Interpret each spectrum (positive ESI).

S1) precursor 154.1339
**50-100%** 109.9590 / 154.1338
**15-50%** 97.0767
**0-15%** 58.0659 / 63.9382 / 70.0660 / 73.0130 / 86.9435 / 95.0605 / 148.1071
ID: Ion formula probably C8H16N3+. Observed at 1.7 min.

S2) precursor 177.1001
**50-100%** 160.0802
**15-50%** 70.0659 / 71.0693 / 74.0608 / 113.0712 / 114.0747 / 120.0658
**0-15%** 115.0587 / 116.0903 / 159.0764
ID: By mass alone: 120.0658 C4H10NO3+, 113.0712 C5H9N2O+. Observed at 1.8 min.

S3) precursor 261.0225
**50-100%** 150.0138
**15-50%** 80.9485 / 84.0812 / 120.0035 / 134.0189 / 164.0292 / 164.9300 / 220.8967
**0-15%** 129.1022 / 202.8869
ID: Losses from the precursor: C2H8NO4P to 120.0035. Observed at 1.7 min.

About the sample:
Instrument: Q Exactive
Study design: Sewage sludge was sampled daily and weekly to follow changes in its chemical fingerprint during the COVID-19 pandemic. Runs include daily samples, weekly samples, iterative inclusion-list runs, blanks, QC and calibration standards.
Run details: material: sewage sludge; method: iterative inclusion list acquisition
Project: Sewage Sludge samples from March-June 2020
